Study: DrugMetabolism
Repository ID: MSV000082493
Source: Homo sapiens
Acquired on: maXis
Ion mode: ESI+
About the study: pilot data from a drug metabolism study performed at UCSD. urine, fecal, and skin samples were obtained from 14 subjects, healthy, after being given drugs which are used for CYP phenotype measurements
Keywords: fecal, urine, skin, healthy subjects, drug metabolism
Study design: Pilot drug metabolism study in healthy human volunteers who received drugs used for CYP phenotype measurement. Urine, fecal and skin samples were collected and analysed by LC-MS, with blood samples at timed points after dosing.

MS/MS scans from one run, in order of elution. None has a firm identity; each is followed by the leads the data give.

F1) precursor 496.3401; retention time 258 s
496.3407[36.4] [precursor] 410.1622[6.7] 371.0215[4.3] 356.8195[6.3] 325.2141[11.4] [C15H34O5P+]
296.0996[4.9] 284.9890[7.9] 267.0432[6.7] 252.9999[5.5] 239.9286[6.7]
184.0731[100.0] [C5H15NO4P+] 173.0612[7.5] 150.1310[4.1] 109.9586[8.1]
Ion formula probably C24H51NO7P+.

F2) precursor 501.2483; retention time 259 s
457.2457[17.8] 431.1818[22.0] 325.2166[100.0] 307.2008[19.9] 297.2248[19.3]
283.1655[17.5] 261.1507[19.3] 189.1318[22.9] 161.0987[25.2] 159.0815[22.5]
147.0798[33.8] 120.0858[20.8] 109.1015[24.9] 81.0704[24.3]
Mass differences fit C6H8O6 to 325.2166. By mass alone: 109.1015 C8H13+, 81.0704 C6H9+.

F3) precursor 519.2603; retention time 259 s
501.2469[12.7] [C28H37O8+ loss of H2O] 483.2393[14.0] [C28H35O7+ loss of 2 H2O] 344.2349[28.9] [C22H32O3+•] 343.2263[67.4] [C22H31O3+] 326.2216[17.7]
325.2155[100.0] [C22H29O2+] 307.2048[16.5] [C22H27O+] 191.0697[17.9] [C11H11O3+] 151.0382[46.1] [C8H7O3+] 147.0771[19.5]
123.1184[17.6] 109.1006[19.2] [C8H13+] 95.0857[20.5] [C7H11+] 81.0712[18.9]
Ion formula probably C28H39O9+. This scan alone may not settle the call.

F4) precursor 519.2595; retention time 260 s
501.2430[13.5] 483.2343[13.6] [C28H35O7+ loss of 2 H2O] 344.2268[22.0] 343.2256[100.0] [C22H31O3+] 326.2168[19.5]
325.2134[79.2] 307.2104[19.7] [C15H31O6+] 201.0896[10.6] [C13H13O2+] 191.0701[15.4] [C11H11O3+] 161.0961[10.5] [C11H13O+]
151.0379[53.7] [C8H7O3+] 147.0802[12.4] [C10H11O+] 123.1181[18.9] 95.0850[19.1] [C7H11+]
Ion formula probably C28H39O9+. This scan alone may not settle the call.

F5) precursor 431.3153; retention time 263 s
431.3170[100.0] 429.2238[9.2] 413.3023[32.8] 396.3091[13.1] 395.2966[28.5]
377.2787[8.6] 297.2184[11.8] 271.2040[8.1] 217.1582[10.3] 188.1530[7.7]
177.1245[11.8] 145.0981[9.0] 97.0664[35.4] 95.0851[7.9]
Composition C27H43O4+; not identified further.

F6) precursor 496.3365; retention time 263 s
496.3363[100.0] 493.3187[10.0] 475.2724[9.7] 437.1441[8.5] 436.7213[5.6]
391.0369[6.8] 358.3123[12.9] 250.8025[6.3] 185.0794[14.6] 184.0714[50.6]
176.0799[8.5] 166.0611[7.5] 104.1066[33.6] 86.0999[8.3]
Ion formula probably C24H51NO7P+.

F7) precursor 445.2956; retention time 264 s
445.2962[51.7] [precursor] 437.3193[6.8] 411.2095[4.8] 387.3202[4.6] 272.2098[22.3]
271.2038[100.0] [C19H27O+] 254.2023[10.0] 253.1956[6.2] [C19H25+] 174.0513[4.8] 171.1154[5.1]
161.1303[6.4] 157.1044[6.9] 145.1028[4.6] 121.0985[4.4]
Ion formula probably C27H41O5+. This scan alone may not settle the call.
Chance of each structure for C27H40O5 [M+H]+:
  CC12CCC3C(CC=C4CC(OC(=O)CCCCCCC(=O)O)CCC43C)C1CCC2=O (0.14)
  something else (0.86)

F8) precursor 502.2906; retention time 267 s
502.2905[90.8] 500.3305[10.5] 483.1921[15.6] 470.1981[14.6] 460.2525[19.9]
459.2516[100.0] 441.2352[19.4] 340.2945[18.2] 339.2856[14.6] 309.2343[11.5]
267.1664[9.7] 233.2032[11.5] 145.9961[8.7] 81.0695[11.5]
Composition C23H46NNaO7P+; not identified further.

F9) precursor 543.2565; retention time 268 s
543.2546[100.0] [precursor] 541.2430[9.8] 486.2599[12.3] 485.2665[13.9] 439.1131[5.1]
427.1828[5.7] 401.0055[5.3] 377.0995[5.3] 368.2281[11.4] 367.2227[75.6] [C22H32NaO3+]
346.0598[5.1] 199.0200[7.1] [C6H8NaO6+] 181.0130[5.3] [C8H5O5+] 104.1124[5.8]
Ion formula probably C28H40NaO9+.

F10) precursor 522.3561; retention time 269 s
522.3556[29.6] [precursor] 449.2321[10.1] 346.2492[15.1] [C22H34O3+•] 345.2413[83.0] [C22H33O3+] 328.2299[12.5]
327.2307[100.0] [C22H31O2+] 309.2212[22.2] [C22H29O+] 187.1147[11.2] 184.0727[22.1] [C9H12O4+•] 161.0579[19.7]
151.0387[89.2] [C8H7O3+] 147.0812[15.2] 133.0640[12.5] [C9H9O+] 133.0285[9.9] [C8H5O2+]
Ion formula probably C33H48NO4+.

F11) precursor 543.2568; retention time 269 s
543.2575[100.0] [precursor] 369.2288[1.9] 368.2248[10.2] 367.2237[42.1] [C22H32NaO3+] 349.2132[2.7] [C22H30NaO2+]
199.0201[3.8] [C6H8NaO6+] 181.0108[2.9] [C6H6NaO5+]
Ion formula probably C28H40NaO9+. This scan alone may not settle the call.

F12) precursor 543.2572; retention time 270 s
543.2578[100.0] [precursor] 541.2391[2.2] 520.1728[1.3] 428.1663[1.5] 369.2314[2.9]
368.2263[9.2] 367.2253[32.0] 347.3147[1.6] 244.1715[1.3] 199.0186[7.9]
189.0231[1.6] [C3H9O9+] 183.1755[1.4]
Ion formula probably C28H40NaO9+. This scan alone may not settle the call.

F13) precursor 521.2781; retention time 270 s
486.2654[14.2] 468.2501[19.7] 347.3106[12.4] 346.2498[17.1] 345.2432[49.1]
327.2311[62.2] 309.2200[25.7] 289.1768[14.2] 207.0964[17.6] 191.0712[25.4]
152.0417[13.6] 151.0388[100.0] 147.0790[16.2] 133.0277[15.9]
No annotation.

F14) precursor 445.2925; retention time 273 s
445.2954[44.8] [precursor] 443.2680[8.4] 429.3426[13.2] 413.1311[11.0] 337.1169[11.5]
309.8804[9.5] 272.2089[28.3] 271.2047[100.0] [C19H27O+] 253.1942[22.9] [C19H25+] 211.1255[8.2]
173.1347[8.2] 160.1163[8.7] 159.1171[14.5] [C12H15+] 129.0525[7.8]
Likely formula C27H40O5 ([M+H]+, ion C27H41O5+). Likely class: Steroids and steroid derivatives.
Chance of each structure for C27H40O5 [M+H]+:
  CC12CCC3C(CC=C4CC(OC(=O)CCCCCCC(=O)O)CCC43C)C1CCC2=O (0.22)
  something else (0.78)

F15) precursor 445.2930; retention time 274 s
445.2920[92.3] 427.2862[9.0] 281.8885[6.7] 272.2073[27.9] 272.1829[9.3]
272.1324[7.7] 271.2054[100.0] [C19H27O+] 271.1472[6.9] 267.1924[6.9] 254.2052[11.2]
253.1942[42.4] [C19H25+] 173.0159[6.9] 165.0879[6.2] 158.1053[12.0]
Ion formula probably C27H41O5+. This scan alone may not settle the call.
Chance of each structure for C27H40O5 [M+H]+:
  CC12CCC3C(CC=C4CC(OC(=O)CCCCCCC(=O)O)CCC43C)C1CCC2=O (0.15)
  something else (0.85)

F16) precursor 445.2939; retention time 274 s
445.2926[89.8] [precursor] 426.2185[9.3] 409.2719[10.2] [C27H37O3+ loss of 2 H2O] 312.1746[13.5] 287.8388[9.3]
271.2039[100.0] [C19H27O+] 254.1964[19.8] 253.1916[29.7] 245.1972[10.2] 207.1150[10.4]
159.1150[12.9] 135.0445[9.3] [C8H7O2+] 121.1014[12.9] [C9H13+] 111.0433[10.2] [C6H7O2+]
Likely formula C27H40O5 ([M+H]+, ion C27H41O5+).
Chance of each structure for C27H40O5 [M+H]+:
  CC12CCC3C(CC=C4CC(OC(=O)CCCCCCC(=O)O)CCC43C)C1CCC2=O (0.21)
  something else (0.79)

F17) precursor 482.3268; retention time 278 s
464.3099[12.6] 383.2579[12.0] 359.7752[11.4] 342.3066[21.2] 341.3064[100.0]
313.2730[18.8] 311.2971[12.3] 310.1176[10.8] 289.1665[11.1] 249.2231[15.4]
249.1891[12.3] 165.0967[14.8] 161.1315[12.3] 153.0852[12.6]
Mass differences fit C2H8NO4P to 341.3064. By mass alone: 161.1315 C12H17+.

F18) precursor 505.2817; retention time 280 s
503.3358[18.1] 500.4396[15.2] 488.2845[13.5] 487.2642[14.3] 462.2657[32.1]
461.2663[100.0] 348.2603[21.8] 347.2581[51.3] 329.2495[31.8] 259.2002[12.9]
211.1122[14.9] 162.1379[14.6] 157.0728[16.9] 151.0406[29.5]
Mass differences fit C6H8O6 to 329.2495.

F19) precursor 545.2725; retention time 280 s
545.2726[100.0] [precursor] 371.2508[2.0] 370.2428[10.3] 369.2388[43.1] [C22H34NaO3+] 199.0203[8.7] [C6H8NaO6+]
Likely formula C28H42O9 ([M+Na]+, ion C28H42NaO9+).

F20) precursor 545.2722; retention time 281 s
545.2713[100.0] [precursor] 370.2452[6.7] 369.2402[36.9] [C22H34NaO3+] 352.2341[1.8] 351.2306[2.8]
199.0232[8.6] [C8H7O6+] 181.0100[1.9] [C6H6NaO5+]
Likely formula C28H42O9 ([M+Na]+, ion C28H42NaO9+).

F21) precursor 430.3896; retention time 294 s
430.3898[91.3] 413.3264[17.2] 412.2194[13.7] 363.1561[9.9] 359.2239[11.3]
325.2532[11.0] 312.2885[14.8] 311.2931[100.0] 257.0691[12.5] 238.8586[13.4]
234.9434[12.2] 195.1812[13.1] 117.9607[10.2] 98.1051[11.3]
Ion formula probably C25H52NO4+. This scan alone may not settle the call.

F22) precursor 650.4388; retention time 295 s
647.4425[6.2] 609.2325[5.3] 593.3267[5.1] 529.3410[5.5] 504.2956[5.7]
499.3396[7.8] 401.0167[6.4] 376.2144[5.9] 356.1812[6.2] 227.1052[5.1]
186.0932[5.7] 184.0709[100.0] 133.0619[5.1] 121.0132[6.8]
Ion formula probably C33H65NO9P+. This scan alone may not settle the call.

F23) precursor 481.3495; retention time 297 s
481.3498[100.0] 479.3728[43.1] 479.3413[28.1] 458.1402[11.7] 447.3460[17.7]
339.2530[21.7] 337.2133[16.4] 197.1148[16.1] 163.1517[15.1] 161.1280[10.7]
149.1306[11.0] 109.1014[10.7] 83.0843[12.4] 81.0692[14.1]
By mass alone: 109.1014 C8H13+, 81.0692 C6H9+.

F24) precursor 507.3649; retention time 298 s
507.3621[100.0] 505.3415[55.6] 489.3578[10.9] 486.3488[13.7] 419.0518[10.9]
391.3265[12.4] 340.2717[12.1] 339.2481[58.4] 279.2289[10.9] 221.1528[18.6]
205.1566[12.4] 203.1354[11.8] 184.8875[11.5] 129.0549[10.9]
Ion formula probably C28H52NaO6+.

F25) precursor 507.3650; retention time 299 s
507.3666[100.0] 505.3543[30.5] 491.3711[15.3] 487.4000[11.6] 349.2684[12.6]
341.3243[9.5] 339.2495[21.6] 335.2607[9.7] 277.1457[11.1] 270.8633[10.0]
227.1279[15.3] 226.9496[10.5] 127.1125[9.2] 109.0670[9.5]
Ion formula probably C30H51O6+. This scan alone may not settle the call.

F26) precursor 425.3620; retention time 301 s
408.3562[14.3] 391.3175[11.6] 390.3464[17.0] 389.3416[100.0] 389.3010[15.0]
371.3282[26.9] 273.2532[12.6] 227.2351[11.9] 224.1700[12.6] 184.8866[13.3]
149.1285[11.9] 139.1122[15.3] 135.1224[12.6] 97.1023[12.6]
Ion formula probably C26H49O4+.

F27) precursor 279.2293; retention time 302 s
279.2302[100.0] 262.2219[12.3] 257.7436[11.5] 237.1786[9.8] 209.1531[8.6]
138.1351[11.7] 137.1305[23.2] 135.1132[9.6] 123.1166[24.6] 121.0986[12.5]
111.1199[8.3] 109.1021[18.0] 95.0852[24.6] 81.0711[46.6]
Ion formula probably C16H32NaO2+.

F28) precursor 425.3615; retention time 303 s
407.3524[43.3] [C26H47O3+ loss of H2O] 389.3402[100.0] [C26H45O2+ loss of 2 H2O] 369.3043[9.4] 364.1596[8.8] 363.3022[7.4]
347.3103[7.1] 344.3063[10.6] [C24H40O+•] 237.1081[7.6] 196.1743[7.8] 180.1056[9.7]
179.1382[9.2] 141.0868[7.8] 125.0967[7.8] [C8H13O+] 80.9507[6.7]
Likely formula C26H48O4 ([M+H]+, ion C26H49O4+).

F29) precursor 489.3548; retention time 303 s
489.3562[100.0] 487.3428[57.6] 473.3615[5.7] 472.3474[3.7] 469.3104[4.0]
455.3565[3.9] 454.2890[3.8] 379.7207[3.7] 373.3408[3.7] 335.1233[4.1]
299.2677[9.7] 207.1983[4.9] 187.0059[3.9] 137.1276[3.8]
Composition C30H49O5+; not identified further. This scan alone may not settle the call.
